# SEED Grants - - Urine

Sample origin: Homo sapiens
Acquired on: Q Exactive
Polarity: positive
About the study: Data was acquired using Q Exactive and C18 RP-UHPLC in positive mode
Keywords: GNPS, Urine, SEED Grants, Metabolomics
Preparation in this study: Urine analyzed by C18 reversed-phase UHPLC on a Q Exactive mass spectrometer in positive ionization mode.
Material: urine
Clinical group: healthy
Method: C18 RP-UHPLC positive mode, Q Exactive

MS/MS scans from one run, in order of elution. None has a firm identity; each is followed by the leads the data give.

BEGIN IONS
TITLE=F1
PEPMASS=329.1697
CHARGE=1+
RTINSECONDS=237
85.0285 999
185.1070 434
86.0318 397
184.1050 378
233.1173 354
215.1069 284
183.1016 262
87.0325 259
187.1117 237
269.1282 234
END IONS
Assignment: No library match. No confident formula. By mass alone: 85.0285 C4H5O2+.

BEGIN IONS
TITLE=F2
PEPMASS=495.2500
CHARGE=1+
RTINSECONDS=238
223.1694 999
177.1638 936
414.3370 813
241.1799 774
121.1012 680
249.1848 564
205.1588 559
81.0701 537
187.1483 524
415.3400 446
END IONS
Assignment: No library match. No confident formula. By mass alone: 121.1012 C9H13+, 81.0701 C6H9+.

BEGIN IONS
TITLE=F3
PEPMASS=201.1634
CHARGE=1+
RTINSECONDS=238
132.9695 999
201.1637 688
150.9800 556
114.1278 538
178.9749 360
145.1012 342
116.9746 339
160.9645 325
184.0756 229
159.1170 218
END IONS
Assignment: Composition C15H21+; not identified further. Much of the strong signal is not assigned to this ion.

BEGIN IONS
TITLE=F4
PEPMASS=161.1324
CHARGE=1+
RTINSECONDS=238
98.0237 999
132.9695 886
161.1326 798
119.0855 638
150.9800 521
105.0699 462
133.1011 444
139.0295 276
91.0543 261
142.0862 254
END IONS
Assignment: Composition C12H17+; not identified further. A better scan would help confirm this. Much of the strong signal is not assigned to this ion.

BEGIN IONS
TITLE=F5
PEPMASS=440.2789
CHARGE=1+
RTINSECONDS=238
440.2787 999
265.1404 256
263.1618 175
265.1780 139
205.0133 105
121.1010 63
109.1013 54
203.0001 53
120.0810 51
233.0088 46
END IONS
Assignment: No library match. No confident formula. By mass alone: 121.1010 C9H13+, 120.0810 C8H10N+, 109.1013 C8H13+. Commonly read as 120.0810 (phenylalanine immonium), though other structures fit.

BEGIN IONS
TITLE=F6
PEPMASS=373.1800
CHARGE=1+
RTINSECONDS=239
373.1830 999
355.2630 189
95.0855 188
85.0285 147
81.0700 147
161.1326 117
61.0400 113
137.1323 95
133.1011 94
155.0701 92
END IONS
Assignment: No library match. No confident formula. By mass alone: 161.1326 C12H17+, 155.0701 C8H11O3+, 137.1323 C10H17+, 133.1011 C10H13+, 95.0855 C7H11+, 85.0285 C4H5O2+, 81.0700 C6H9+.

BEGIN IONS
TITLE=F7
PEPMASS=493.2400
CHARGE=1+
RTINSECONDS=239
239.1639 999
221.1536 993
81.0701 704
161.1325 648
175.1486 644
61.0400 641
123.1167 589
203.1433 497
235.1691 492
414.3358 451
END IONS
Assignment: Tentative composition C26H37O9+. A better scan would help confirm this.
Peak formulas, by exact mass: 81.0701 C6H9+ | 123.1167 C9H15+ | 161.1325 C12H17+ | 175.1486 C13H19+ | 203.1433 C14H19O+ | 221.1536 C14H21O2+ | 235.1691 C15H23O2+ | 239.1639 C14H23O3+

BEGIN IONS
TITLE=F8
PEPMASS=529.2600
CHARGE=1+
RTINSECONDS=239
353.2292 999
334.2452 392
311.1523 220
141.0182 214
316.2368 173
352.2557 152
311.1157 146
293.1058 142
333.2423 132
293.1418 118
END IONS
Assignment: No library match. No confident formula. Neutral losses: C6H8O6 to 353.2292.
